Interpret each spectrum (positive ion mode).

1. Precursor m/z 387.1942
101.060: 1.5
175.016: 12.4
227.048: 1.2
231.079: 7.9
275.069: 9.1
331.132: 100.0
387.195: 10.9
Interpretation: Neutral losses: C4H8 to 331.132. Formula candidates: C19H32O6P+ 0.52. Top candidate: [M+H]+ of C19H31O6P. If C19H32O6P+: fragments: 331.132 C15H24O6P+, 275.069 C11H16O6P+, 231.079 C10H16O4P+, 175.016 C6H8O4P+. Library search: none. tR 3.8 min.

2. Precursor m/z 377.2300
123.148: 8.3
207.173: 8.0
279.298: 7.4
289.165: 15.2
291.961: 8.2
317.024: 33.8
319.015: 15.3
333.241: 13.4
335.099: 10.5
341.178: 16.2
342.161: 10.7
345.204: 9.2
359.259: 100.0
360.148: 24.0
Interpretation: Tentative composition C20H34NaO5+. A better scan would help confirm this. Some main peaks are unassigned, so the spectrum may be mixed. tR 1.4 min.

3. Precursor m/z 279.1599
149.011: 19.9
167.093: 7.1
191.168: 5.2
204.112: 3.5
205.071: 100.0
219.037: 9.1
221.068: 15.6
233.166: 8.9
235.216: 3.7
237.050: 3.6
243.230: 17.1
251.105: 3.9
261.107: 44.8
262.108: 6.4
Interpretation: The ion is C16H23O4+. A better scan would help confirm this. Some main peaks are unassigned, so the spectrum may be mixed. tR 0.7 min.

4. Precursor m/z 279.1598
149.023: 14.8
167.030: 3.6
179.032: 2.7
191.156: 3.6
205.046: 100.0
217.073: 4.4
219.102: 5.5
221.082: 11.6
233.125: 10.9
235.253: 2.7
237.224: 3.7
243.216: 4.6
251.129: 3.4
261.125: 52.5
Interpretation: Tentative composition C16H23O4+. Some main peaks are unassigned, so the spectrum may be mixed. tR 0.3 min.

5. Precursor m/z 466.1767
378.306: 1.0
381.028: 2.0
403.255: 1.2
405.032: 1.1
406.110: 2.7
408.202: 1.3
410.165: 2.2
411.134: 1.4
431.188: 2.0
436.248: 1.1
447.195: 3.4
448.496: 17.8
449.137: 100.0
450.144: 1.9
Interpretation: No confident formula. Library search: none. tR 3.1 min.

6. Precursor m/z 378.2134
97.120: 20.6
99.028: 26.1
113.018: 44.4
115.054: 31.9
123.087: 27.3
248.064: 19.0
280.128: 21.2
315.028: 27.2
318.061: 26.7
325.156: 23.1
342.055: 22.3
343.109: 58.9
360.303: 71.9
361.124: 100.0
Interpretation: Tentative composition C17H32NO8+. A better scan would help confirm this. Some main peaks are unassigned, so the spectrum may be mixed. tR 0.8 min.

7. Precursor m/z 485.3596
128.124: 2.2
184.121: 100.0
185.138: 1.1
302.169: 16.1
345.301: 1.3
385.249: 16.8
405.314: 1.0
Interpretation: Ion C26H49N2O6+, likely [M+H]+ of C26H48N2O6; structure open. A better scan would help confirm this. tR 3.5 min.
Candidates for C26H48N2O6 [M+H]+, with the chance of each: CC1(C)CC(OC(=O)CCC(=O)OC2CC(C)(C)N(CCO)C(C)(C)C2)CC(C)(C)N1CCO (0.18); CC1(C)CC(O)CC(C)(C)N1CCOC(=O)CCC(=O)OCCN1C(C)(C)CC(O)CC1(C)C (in silico) (0.07); CCON1C(C)(C)CC(OC(=O)CCC(=O)OC2CC(C)(C)N(OCC)C(C)(C)C2)CC1(C)C (0.05); CC(O)N1C(C)(C)CC(OC(=O)CCC(=O)OC2CC(C)(C)N(C(C)O)C(C)(C)C2)CC1(C)C (0.04); not listed (0.66)

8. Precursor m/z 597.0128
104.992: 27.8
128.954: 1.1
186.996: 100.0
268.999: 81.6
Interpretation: Probably not a sample metabolite as such: salt cluster ion, C14H21O14Na8+. tR 2.7 min.

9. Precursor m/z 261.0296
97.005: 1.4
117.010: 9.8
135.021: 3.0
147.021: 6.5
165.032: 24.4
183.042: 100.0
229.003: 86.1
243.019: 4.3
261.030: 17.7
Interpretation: Likely metal adduct ion. tR 2.3 min.

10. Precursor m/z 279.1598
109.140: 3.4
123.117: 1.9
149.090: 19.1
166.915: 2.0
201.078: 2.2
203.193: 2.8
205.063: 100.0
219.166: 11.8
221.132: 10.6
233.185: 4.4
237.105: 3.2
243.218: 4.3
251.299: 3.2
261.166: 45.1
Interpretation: The ion is C16H23O4+. A better scan would help confirm this. Some main peaks are unassigned, so the spectrum may be mixed. tR 1.7 min.

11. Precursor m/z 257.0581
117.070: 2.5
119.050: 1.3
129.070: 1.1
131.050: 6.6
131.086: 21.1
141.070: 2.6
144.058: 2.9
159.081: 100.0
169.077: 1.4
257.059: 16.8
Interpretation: Neutral losses: H3PO4 to 159.081. Formula candidates: C11H14O5P+ 0.57; C12H14ClO4+ 0.34; C13H14KO3+ 0.09. Top candidate: [M+H]+ of C11H13O5P. If C11H14O5P+: peaks explained: 159.081 C11H11O+, 131.086 C10H11+, 131.050 C9H7O+. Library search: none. tR 3.0 min.

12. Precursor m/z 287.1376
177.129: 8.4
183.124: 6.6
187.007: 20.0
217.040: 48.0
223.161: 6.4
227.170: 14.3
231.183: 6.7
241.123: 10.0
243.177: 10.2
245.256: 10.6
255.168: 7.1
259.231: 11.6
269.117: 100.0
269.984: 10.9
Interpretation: Tentative composition C14H20N2NaO3+. Another ion of the same compound would help confirm this. tR 3.1 min.

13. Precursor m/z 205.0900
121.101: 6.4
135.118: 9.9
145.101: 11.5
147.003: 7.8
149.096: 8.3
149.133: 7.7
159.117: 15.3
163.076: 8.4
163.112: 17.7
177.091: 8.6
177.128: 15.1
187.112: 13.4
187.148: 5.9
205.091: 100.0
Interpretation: Low-mass fragments fit 145.101 C11H13+. No confident formula. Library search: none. tR 3.3 min.

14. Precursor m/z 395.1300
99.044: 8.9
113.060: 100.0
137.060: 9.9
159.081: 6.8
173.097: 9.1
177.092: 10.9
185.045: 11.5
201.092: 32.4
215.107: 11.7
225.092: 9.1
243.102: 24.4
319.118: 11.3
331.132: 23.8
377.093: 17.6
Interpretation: Probably not a sample metabolite as such: calcium adduct ion, CaC17H27N2O4S+. tR 3.2 min.

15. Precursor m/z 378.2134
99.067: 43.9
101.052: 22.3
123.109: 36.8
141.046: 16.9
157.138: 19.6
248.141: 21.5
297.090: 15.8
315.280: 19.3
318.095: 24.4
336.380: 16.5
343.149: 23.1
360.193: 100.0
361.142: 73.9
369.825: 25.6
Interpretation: Tentative composition C17H32NO8+. A better scan would help confirm this. Some main peaks are unassigned, so the spectrum may be mixed. tR 2.0 min.

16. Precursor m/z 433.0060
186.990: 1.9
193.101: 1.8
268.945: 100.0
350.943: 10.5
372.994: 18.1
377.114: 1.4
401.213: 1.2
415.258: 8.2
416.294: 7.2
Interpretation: Probably not a sample metabolite as such: salt cluster ion, C10H15O10Na6+. A better scan would help confirm this. tR 2.8 min.

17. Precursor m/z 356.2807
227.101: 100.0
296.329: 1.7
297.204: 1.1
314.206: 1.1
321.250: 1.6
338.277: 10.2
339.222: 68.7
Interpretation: Tentative composition C20H38NO4+. A better scan would help confirm this. Some main peaks are unassigned, so the spectrum may be mixed. tR 3.7 min.

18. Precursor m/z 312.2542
121.065: 34.5 C8H9O+
165.091: 19.1 C10H13O2+
171.072: 5.8
183.102: 100.0 C10H15O3+
214.208: 6.0
253.192: 8.1
253.891: 6.7
312.251: 24.2 precursor
Interpretation: [M+NH4]+ of C18H30O3; a weak lead is NP-40, CC(C)(C)CC(C)(C)c1ccc(OCCOCCO)cc1 or something close to it. tR 3.9 min.
Candidates for C18H30O3 [M+NH4]+, with the chance of each: NP-40, CC(C)(C)CC(C)(C)c1ccc(OCCOCCO)cc1 (0.44); not listed (0.56)

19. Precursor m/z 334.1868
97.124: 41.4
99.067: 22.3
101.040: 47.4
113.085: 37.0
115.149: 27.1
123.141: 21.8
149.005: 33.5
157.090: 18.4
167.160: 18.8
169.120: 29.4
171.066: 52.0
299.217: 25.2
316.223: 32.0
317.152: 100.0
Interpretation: Low-mass fragments fit 115.149 C8H19+, 99.067 C3H7N4+. No confident formula. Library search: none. tR 1.7 min.

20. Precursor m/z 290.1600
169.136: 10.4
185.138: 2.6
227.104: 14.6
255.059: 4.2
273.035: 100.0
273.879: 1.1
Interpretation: The ion is C13H24NO6+. A better scan would help confirm this. Some main peaks are unassigned, so the spectrum may be mixed. tR 2.0 min.

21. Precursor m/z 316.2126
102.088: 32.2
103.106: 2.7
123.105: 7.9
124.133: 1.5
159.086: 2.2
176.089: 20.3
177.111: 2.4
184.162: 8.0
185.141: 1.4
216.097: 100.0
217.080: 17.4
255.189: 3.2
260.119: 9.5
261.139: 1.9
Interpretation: The ion is C16H30NO5+. A better scan would help confirm this. tR 3.1 min.

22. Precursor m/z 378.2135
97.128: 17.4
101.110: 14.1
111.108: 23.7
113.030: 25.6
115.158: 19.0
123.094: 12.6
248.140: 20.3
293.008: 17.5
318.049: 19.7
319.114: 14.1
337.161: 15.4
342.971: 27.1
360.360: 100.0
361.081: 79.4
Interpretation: Tentative composition C17H32NO8+. A better scan would help confirm this. Some main peaks are unassigned, so the spectrum may be mixed. tR 1.2 min.

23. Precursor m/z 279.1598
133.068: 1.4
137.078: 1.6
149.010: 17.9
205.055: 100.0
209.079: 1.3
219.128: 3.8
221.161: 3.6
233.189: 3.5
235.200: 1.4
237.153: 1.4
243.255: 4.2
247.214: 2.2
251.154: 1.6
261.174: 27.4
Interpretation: The ion is C16H23O4+. A better scan would help confirm this. Some main peaks are unassigned, so the spectrum may be mixed. tR 3.6 min.

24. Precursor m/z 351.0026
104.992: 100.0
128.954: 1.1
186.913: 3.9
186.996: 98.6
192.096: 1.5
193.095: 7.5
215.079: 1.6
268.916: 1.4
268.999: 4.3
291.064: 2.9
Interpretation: Probably not a sample metabolite as such: salt cluster ion, C8H12O8Na5+. tR 2.7 min.

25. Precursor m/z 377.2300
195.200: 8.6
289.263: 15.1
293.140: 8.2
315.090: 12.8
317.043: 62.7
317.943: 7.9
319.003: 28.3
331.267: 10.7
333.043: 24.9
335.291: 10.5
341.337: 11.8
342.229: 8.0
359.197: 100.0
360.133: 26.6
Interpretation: Tentative composition C20H34NaO5+. A better scan would help confirm this. Some main peaks are unassigned, so the spectrum may be mixed. tR 1.9 min.

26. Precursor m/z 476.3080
117.091: 1.0
131.071: 3.8
133.086: 100.0 C6H13O3+ from *CCOCCOCCO
175.097: 2.2
177.113: 24.1 C8H17O4+ from *CCOCCOCCOCCO
221.139: 3.7
265.166: 1.4
415.255: 1.7
459.281: 6.1 C20H43O11+ loss of NH3
Interpretation: [M+NH4]+ of C20H42O11, probably decaethylene glycol, OCCOCCOCCOCCOCCOCCOCCOCCOCCOCCO. Class: Organooxygen compounds. tR 2.6 min.
Candidates for C20H42O11 [M+NH4]+, with the chance of each: decaethylene glycol, OCCOCCOCCOCCOCCOCCOCCOCCOCCOCCO (0.87); not listed (0.13)

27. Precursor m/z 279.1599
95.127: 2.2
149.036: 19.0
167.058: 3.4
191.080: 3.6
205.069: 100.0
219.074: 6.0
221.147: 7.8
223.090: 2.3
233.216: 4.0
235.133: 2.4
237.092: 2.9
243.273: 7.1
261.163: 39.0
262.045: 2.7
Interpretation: The ion is C16H23O4+. A better scan would help confirm this. Some main peaks are unassigned, so the spectrum may be mixed. tR 1.3 min.

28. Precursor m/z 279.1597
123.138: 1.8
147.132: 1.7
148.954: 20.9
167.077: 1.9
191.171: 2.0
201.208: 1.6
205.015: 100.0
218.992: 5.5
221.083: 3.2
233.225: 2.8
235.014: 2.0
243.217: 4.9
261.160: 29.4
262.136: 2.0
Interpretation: The ion is C16H23O4+. A better scan would help confirm this. Some main peaks are unassigned, so the spectrum may be mixed. tR 2.1 min.

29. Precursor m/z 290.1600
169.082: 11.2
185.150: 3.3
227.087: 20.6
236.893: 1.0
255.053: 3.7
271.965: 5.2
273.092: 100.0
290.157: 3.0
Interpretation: The ion is C13H24NO6+. A better scan would help confirm this. Some main peaks are unassigned, so the spectrum may be mixed. tR 0.4 min.

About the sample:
Mass spectrometer: LTQ Velos ETD
This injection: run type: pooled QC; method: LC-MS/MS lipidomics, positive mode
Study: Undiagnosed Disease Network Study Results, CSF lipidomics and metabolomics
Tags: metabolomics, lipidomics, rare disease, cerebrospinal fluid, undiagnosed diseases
